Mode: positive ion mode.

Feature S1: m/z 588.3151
121.0282:7[C7H5O2+] 135.0792:4 171.0806:4 175.0744:3 191.1023:4 207.1172:4 211.1127:6 225.1240:3 249.1644:4[C19H21+] 253.1252:3 267.1739:19[C19H23O+] 277.1598:8 285.1825:4[C19H25O2+] 295.1697:31[C20H23O2+] 296.1766:6 313.1806:100[C20H25O3+] 314.1821:15 355.1949:4[C15H31O9+]
Assignment: Tentative composition C32H46NO9+. Confidence 0.66. RT = 578 s

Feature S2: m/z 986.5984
133.1009:8 135.1161:8 159.1133:7 195.1404:8 229.1485:7 255.1580:13[C14H23O4+] 261.2222:14[C18H29O+] 269.1747:55[C15H25O4+] 275.2000:23[C18H27O2+] 335.2578:100[C21H35O3+] 336.2649:13[C21H36O3+•] 349.2356:43[C21H33O4+] 350.2419:7 489.3567:10[C30H49O5+] 515.3716:17[C32H51O5+] 529.3878:89 530.3937:16 569.4164:12[C36H57O5+] 609.4471:31 610.4544:7[C31H64NO10+] 627.4623:23 628.4586:9
Assignment: Tentative composition C58H84NO12+. Another ion of the same compound would help confirm this. Confidence 0.67. RT = 579 s

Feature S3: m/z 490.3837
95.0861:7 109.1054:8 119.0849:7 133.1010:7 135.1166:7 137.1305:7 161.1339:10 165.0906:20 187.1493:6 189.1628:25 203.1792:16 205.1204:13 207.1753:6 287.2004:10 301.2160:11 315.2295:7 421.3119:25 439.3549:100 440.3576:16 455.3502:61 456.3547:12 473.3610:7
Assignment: C30H52NO4+; most likely C30H48O4 as [M+NH4]+. No structure assigned. RT = 580 s

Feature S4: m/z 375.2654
93.0706:55[C7H9+] 95.0862:43[C7H11+] 105.0702:41[C8H9+] 107.0858:41[C8H11+] 109.1006:29[C8H13+] 119.0851:70[C9H11+] 121.1002:100 131.0862:56[C10H11+] 133.1009:57 135.1169:29 143.0846:35[C11H11+] 145.1006:100 147.1165:55 157.1033:91 159.1180:66 161.0957:46[C11H13O+] 171.1181:33 173.1335:55 175.1133:31 187.1483:37[C14H19+ loss of C13H16O] 209.1335:31 375.2659:37[C27H35O+ (precursor)]
Assignment: Tentative composition C27H35O+. Confidence 0.74. RT = 581 s.
Possible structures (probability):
- 3-hydroxy-10'-apo-alpha-carotenal, CC(C=CC=O)=CC=CC=C(C)C=CC=C(C)C=CC1C(C)=CC(O)CC1(C)C as [M+H-H2O]+, p=0.13
- CC(C=CC=O)=CC=CC=C(C)C=CC=C(C)C=CC1C(C)=CC=CC1(C)C as [M+H]+ (in silico), p=0.09
- none of these, p=0.78

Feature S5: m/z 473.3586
107.0852:44[C8H11+] 109.1003:57[C8H13+] 121.1012:47 135.1163:34 147.1182:40 159.1156:56 161.1326:75 173.1318:53[C13H17+] 175.1464:42 187.1465:37[C14H19+] 189.1635:62[C14H21+] 191.1806:38 203.1433:32[C14H19O+] 205.1580:31[C14H21O+] 209.1895:79[C14H25O+] 221.1527:49[C14H21O2+] 357.2728:36 421.3460:34 439.3549:97 455.3508:73[C30H47O3+ loss of H2O] 456.3488:35 473.3642:100[C30H49O4+ (precursor)]
Assignment: Ion formula C30H49O4+; adduct and structure open. Confidence 1.00. RT = 585 s

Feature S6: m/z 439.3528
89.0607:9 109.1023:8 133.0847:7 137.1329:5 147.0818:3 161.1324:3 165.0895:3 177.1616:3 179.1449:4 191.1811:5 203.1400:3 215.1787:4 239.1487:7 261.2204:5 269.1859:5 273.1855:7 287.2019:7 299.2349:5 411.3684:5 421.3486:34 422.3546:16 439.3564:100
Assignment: Tentative composition C30H47O2+. RT = 585 s

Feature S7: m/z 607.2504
81.0694:1[C6H9+] 93.0701:2[C7H9+] 95.0459:2 107.0863:1 109.0967:2 117.0722:1 133.0988:2 145.1014:1 147.0478:4 149.1385:2[C5H17N4O+] 159.1169:2 163.1070:1[C6H15N2O3+] 165.0524:1 185.1377:1 195.1270:2 243.1946:1 259.2051:1 277.1941:1[C21H25+] 547.2355:23[C33H31N4O4+ loss of C2H4O2] 548.2325:3 579.2684:2 607.2548:100[C35H35N4O6+ (precursor)]
Assignment: Tentative composition C35H35N4O6+. A better scan would help confirm this. Confidence 0.74. RT = 587 s

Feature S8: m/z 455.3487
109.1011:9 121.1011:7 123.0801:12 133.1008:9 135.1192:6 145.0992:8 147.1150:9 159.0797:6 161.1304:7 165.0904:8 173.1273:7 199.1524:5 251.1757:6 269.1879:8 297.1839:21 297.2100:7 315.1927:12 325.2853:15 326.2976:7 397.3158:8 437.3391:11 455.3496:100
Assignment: Ion formula C30H47O3+; adduct and structure open. RT = 588 s

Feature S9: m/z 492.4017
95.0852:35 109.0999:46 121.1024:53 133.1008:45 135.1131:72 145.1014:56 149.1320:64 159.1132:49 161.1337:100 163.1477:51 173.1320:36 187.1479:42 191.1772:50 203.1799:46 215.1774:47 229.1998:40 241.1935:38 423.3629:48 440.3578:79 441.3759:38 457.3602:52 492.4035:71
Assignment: Ion formula C30H54NO4+; adduct and structure open. A better scan would help confirm this. RT = 588 s

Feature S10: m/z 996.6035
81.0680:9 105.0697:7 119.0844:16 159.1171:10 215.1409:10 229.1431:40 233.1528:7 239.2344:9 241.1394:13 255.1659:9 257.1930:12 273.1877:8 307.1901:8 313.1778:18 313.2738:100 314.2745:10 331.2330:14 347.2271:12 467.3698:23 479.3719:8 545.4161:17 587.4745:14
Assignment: By mass alone: 119.0844 C9H11+, 105.0697 C8H9+. RT = 595 s

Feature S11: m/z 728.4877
79.0549:30[C6H7+] 81.0745:28 91.0545:31[C7H7+] 93.0697:41[C7H9+] 95.0847:47[C7H11+] 105.0699:38[C8H9+] 107.0862:31[C8H11+] 109.1004:100[C8H13+] 117.0697:28[C9H9+] 119.0856:54[C9H11+] 121.1016:54 133.1013:34 147.1184:37 163.1145:28 177.1304:27 227.1242:42 229.1425:58[C12H21O4+] 261.2216:54[C18H29O+] 269.1736:53[C15H25O4+] 335.2574:50[C21H35O3+] 351.2537:29[C21H35O4+] 728.4842:48[C39H70NO11+ (precursor)]
Assignment: Tentative composition C39H70NO11+. A better scan would help confirm this. Confidence 0.60. RT = 595 s

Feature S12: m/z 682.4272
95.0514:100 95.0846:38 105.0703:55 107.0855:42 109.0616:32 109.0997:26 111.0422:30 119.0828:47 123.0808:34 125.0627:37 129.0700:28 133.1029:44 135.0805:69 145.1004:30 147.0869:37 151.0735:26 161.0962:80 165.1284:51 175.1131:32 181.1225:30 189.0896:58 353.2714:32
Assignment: By mass alone: 135.0805 C9H11O+, 129.0700 C10H9+, 123.0808 C8H11O+, 107.0855 C8H11+, 105.0703 C8H9+, 95.0846 C7H11+. RT = 596 s

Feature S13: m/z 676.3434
105.0331:9[C7H5O+] 169.1078:4 184.0746:11[C12H10NO+] 185.0955:4[C13H13O+] 197.1316:12[C15H17+] 207.1295:3 211.1474:14[C16H19+] 223.1474:4 225.1250:10 239.1788:16[C18H23+] 253.1930:36[C19H25+] 254.1952:4 263.1795:8[C20H23+] 271.2058:6[C19H27O+] 281.1903:100[C20H25O+] 282.1904:14[C12H28NO6+] 299.1995:36[C20H27O2+] 300.2053:5 331.2245:4[C21H31O3+] 463.2509:5
Assignment: C39H50NO9+; most likely C39H46O9 as [M+NH4]+. No structure assigned. Class: Prenol lipids. A better scan would help confirm this. Confidence 0.89. RT = 596 s

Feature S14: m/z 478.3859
133.1026:4 137.0576:4 147.0433:18[C9H7O2+] 155.0703:5[C8H11O3+] 165.0556:16 325.2352:4 385.3485:9 397.3415:3 403.3578:5[C27H47O2+ loss of C2H5NO2] 413.3414:21[C28H45O2+ loss of CH7NO2] 414.3432:5 431.3576:9 442.3712:7 443.3449:4 443.3796:4 460.3751:100[C29H50NO3+ loss of H2O] 461.3821:28[C29H51NO3+•]
Assignment: Tentative composition C29H52NO4+. Confidence 0.63. RT = 596 s

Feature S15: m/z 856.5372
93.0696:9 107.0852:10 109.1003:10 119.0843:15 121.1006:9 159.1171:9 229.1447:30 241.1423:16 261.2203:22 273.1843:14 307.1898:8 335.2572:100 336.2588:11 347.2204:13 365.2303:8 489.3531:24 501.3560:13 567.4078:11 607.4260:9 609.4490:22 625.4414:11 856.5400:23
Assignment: By mass alone: 109.1003 C8H13+, 107.0852 C8H11+, 93.0696 C7H9+. RT = 597 s

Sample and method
Source given for the study: eudicotyledons
Instrument: Maxis II q-TOF
Preparation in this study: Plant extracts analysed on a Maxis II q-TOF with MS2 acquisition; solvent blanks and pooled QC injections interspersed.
Study: Various plant parts
Tags: Euphorbia, LC-MS
